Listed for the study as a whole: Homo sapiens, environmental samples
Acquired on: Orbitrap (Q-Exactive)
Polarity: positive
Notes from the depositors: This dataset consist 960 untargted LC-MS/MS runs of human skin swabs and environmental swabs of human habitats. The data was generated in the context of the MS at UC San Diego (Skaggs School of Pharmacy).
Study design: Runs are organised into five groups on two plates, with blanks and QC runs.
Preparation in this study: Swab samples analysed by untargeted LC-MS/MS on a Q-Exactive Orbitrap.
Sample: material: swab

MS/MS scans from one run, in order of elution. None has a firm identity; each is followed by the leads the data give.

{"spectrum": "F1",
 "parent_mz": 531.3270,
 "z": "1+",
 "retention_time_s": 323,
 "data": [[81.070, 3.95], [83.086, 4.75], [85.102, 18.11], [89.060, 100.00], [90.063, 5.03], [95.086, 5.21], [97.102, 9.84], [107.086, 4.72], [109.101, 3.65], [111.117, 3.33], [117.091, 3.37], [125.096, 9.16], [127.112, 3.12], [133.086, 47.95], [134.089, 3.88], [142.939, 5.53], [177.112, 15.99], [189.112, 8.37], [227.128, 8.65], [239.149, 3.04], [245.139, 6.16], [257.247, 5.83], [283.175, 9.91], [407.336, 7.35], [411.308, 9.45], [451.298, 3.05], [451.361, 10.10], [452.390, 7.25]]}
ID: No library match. Candidate ion formulas, none certain: C26H47N2O9+ (score 0.48, explains 85%). Neutral losses: HPO3 to 451.361. Low-mass fragments fit 133.086 C6H13O3+, 97.102 C7H13+, 95.086 C7H11+, 89.060 C4H9O2+, 85.102 C6H13+. Possible markers: 133.086 (polyethylene glycol unit), 89.060 (polyethylene glycol unit).

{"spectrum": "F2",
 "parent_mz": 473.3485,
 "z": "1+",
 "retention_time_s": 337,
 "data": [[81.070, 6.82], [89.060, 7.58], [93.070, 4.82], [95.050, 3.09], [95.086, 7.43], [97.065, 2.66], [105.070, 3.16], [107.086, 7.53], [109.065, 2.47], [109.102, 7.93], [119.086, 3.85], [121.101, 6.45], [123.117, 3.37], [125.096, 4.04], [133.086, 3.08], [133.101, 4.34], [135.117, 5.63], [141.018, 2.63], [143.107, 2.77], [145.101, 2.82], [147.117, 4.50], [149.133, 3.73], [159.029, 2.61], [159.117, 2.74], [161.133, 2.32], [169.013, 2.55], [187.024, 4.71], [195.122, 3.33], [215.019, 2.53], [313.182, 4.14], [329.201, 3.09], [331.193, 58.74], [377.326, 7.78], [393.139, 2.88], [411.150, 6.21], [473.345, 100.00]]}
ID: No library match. Formula: undetermined. Low-mass fragments fit 149.133 C11H17+, 147.117 C11H15+, 135.117 C10H15+, 133.101 C10H13+, 133.086 C6H13O3+, 123.117 C9H15+, 121.101 C9H13+, 119.086 C9H11+, 109.102 C8H13+, 107.086 C8H11+, 105.070 C8H9+, 95.086 C7H11+, 95.050 C6H7O+, 93.070 C7H9+, 89.060 C4H9O2+, 81.070 C6H9+.

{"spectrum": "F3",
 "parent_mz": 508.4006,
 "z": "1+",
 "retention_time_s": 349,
 "data": [[79.055, 13.43, "C6H7+"], [81.071, 65.67, "C6H9+"], [83.086, 14.48, "C6H11+"], [85.065, 16.30, "C5H9O+"], [85.102, 39.67, "C6H13+"], [87.045, 36.84, "C4H7O2+"], [89.060, 100.00], [93.070, 35.33, "C7H9+"], [95.050, 18.48, "C6H7O+"], [95.086, 46.80, "C7H11+"], [97.102, 25.17, "C7H13+"], [99.046, 16.17], [105.070, 25.98, "C8H9+"], [107.086, 45.68, "C8H11+"], [109.066, 16.27], [109.102, 72.95, "C8H13+"], [111.081, 14.12, "C7H11O+"], [111.118, 14.64], [119.086, 24.38, "C9H11+"], [121.101, 31.32, "C9H13+"], [123.081, 18.82, "C8H11O+"], [123.117, 20.29, "C9H15+"], [125.096, 27.64], [126.103, 14.14], [133.088, 47.27], [133.103, 31.52], [135.117, 24.34, "C10H15+"], [143.107, 14.78, "C8H15O2+"], [145.101, 16.13, "C11H13+"], [147.117, 27.69, "C11H15+"], [149.133, 19.38, "C11H17+"], [151.112, 21.56, "C10H15O+"], [159.119, 17.00], [177.115, 13.76], [283.264, 15.93, "C18H35O2+"], [447.347, 14.90, "C28H47O4+"]]}
ID: Likely formula C30H50O5 ([M+NH4]+, ion C30H54NO5+).
